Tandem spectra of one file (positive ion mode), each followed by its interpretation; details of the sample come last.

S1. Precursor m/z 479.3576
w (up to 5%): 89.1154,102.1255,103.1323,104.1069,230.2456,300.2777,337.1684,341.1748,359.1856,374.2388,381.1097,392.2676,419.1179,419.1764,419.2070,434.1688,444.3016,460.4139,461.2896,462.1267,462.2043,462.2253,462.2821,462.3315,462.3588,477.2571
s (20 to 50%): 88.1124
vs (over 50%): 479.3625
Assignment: Formula candidates: C26H47N4O4+ 0.18. Precursor loses NH3 to 462.3315. By mass alone: 88.1124 C5H14N+. Retention 0.9 min.

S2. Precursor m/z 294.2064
w (up to 5%): 57.0713,59.0696,71.0837,89.0594,91.0592,107.0829,121.0625,133.0762,146.0753,162.1377,179.0993,179.1113,217.1557,276.2343,276.3115
m (5 to 20%): 133.0976,151.0951,165.0559,175.1071,235.1662,238.1455,277.1403
s (20 to 50%): 203.1056,277.1794 [C17H25O3+],277.2394
vs (over 50%): 161.0948 [C11H13O+],221.1153 [C13H17O3+],294.2055 [precursor]
Assignment: Ion formula probably C17H28NO3+. This ion alone may not settle the call. (p = 0.83). Retention 1.0 min.

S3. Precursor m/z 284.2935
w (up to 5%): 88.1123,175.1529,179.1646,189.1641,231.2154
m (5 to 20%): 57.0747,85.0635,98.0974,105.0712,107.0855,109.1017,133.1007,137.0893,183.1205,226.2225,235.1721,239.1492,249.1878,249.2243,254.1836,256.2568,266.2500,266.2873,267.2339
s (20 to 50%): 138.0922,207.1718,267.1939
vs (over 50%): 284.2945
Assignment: Ion formula probably C18H38NO+. A better scan would help confirm this. Retention 1.0 min.

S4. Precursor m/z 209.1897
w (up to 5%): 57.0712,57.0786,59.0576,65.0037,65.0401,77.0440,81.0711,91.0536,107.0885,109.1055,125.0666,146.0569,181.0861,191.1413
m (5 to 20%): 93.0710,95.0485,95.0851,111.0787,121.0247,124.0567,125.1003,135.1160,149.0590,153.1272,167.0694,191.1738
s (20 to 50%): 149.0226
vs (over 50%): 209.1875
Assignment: Precursor loses C4H8 to 153.1272. By mass alone: 135.1160 C10H15+, 95.0851 C7H11+. Retention 0.9 min.

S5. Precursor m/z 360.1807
m (5 to 20%): 105.0342 [C7H5O+],360.1800 [precursor]
s (20 to 50%): 343.1545 [C20H23O5+]
vs (over 50%): 163.0748 [C10H11O2+]
Assignment: Tentatively Di(propylene glycol) dibenzoate, CC(COCC(C)OC(=O)c1ccccc1)OC(=O)c1ccccc1 or a related isomer (C20H22O5, [M+NH4]+). (p = 0.58). Retention 1.0 min.
Candidates for C20H22O5 [M+NH4]+, with the chance of each: 40% Di(propylene glycol) dibenzoate, CC(COCC(C)OC(=O)c1ccccc1)OC(=O)c1ccccc1 | 8% 3-(3-benzoyloxypropoxy)propyl benzoate, O=C(OCCCOCCCOC(=O)c1ccccc1)c1ccccc1 | 4% 2-(2-benzoyloxypropoxy)propyl benzoate, CC(COC(=O)c1ccccc1)OCC(C)OC(=O)c1ccccc1 | 3% 2-(1-benzoyloxypropan-2-yloxy)propyl benzoate, CC(COC(=O)c1ccccc1)OC(C)COC(=O)c1ccccc1 | 45% something else

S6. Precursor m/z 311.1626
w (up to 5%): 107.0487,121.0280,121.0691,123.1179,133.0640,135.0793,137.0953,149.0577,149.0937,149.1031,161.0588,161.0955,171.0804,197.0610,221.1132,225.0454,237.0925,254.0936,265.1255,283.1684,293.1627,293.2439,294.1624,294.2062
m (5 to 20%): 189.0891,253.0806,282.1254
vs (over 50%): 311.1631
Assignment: Ion formula C20H23O3+; adduct and structure open. Retention 1.0 min.

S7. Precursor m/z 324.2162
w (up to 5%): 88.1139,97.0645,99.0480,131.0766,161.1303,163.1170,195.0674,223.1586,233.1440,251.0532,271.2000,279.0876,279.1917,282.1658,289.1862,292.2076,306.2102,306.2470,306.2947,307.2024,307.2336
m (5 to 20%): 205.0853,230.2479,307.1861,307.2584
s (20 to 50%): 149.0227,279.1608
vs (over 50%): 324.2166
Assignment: Ion formula probably C18H30NO4+. A better scan would help confirm this. Retention 0.9 min.

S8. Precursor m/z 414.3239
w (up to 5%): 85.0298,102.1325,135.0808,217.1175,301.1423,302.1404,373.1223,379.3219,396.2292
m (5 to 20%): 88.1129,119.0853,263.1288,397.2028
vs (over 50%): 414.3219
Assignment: By mass alone: 135.0808 C9H11O+, 119.0853 C9H11+, 88.1129 C5H14N+. Retention 0.9 min.

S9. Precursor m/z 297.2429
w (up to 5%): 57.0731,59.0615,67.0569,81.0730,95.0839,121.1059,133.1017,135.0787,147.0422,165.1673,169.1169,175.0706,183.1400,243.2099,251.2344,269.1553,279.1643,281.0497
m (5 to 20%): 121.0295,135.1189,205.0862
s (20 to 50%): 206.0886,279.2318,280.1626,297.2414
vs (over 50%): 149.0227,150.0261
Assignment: Ion formula probably C18H33O3+. This ion alone may not settle the call. Retention 0.9 min.

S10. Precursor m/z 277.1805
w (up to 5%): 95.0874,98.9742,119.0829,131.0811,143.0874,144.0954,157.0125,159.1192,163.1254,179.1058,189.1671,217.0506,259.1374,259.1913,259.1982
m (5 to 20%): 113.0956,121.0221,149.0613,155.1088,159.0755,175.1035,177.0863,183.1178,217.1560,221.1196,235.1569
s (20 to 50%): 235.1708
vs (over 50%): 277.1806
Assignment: Ion formula probably C17H25O3+. A better scan would help confirm this. Retention 0.9 min.

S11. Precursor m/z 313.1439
w (up to 5%): 65.0407,107.0483,121.0276,149.0553,239.0721
m (5 to 20%): 135.0786
s (20 to 50%): 205.0852 [C12H13O3+],313.1420 [precursor]
vs (over 50%): 91.0543 [C7H7+],149.0223 [C8H5O3+]
Assignment: [M+H]+ of C19H20O4; probably Benzyl butyl phthalate, CCCCOC(=O)c1ccccc1C(=O)OCc1ccccc1 or a near isomer. Likely class: Benzene and substituted derivatives. (p = 0.72). Retention 1.0 min.
Candidates for C19H20O4 [M+H]+, with the chance of each: 72% Benzyl butyl phthalate, CCCCOC(=O)c1ccccc1C(=O)OCc1ccccc1 | 28% something else

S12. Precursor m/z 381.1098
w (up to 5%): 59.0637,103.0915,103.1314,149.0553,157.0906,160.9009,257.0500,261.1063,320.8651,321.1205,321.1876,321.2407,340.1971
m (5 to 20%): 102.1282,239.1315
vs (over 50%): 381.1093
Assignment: Ion formula probably C20H22KO5+. This ion alone may not settle the call. Retention 1.0 min.

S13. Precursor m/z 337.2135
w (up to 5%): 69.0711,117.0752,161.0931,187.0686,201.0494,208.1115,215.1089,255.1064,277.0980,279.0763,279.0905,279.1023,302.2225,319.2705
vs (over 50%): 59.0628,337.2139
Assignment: Ion formula probably C18H34KO3+. This ion alone may not settle the call. Retention 1.0 min.

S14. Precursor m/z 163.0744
w (up to 5%): 79.0607,91.0552,103.0944
m (5 to 20%): 51.0268,102.9676,135.0709,135.0862
s (20 to 50%): 77.0399,107.0483 [C7H7O+]
vs (over 50%): 105.0338 [C7H5O+],163.0737 [precursor]
Assignment: Ion formula probably C10H11O2+. A better scan would help confirm this. (p = 0.90). Retention 1.0 min.

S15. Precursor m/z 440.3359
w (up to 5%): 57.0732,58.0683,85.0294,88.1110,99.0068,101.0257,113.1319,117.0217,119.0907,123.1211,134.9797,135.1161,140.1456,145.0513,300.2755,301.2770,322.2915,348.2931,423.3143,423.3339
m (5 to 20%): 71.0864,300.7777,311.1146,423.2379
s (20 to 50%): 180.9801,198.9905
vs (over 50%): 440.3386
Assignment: By mass alone: 135.1161 C10H15+, 113.1319 C8H17+, 99.0068 C4H3O3+. Retention 1.0 min.

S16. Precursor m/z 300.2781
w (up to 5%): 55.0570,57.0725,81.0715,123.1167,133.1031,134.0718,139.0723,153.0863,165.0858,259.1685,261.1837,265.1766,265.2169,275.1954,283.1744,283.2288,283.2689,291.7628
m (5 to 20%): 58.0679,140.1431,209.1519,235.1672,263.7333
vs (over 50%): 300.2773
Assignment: No annotation. Retention 0.9 min.

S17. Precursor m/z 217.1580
w (up to 5%): 55.0539,67.0554,77.0387 [C6H5+],79.0539,91.0537 [C7H7+],93.0704 [C7H9+],98.9778,105.0693 [C8H9+],115.0515,119.0535,119.0890,121.0635 [C8H9O+],134.0719,147.0823,157.0121,158.0106,161.0923,161.1035,174.0711,175.1135,189.1268,200.2035
m (5 to 20%): 69.0721,95.0867,107.0490 [C7H7O+],133.0640 [C9H9O+],135.0802 [C9H11O+]
vs (over 50%): 217.1588 [precursor]
Assignment: Ion formula probably C15H21O+. This ion alone may not settle the call. (p = 0.69). Retention 1.0 min.

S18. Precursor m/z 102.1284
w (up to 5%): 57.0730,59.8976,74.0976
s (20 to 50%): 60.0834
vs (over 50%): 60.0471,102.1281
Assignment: Ion formula probably C6H16N+. Retention 0.9 min.

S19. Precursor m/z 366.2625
w (up to 5%): 88.0777,279.0958
s (20 to 50%): 366.2627 [precursor]
vs (over 50%): 88.1128 [C5H14N+]
Assignment: Ion formula probably C21H36NO4+. (p = 0.85). Retention 0.9 min.

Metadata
Species: Mus musculus
Strain: C57BL/6
Time: 24 weeks of age
Treatment: high-fat diet, diet reversed to control
Material: sciatic nerve
Study: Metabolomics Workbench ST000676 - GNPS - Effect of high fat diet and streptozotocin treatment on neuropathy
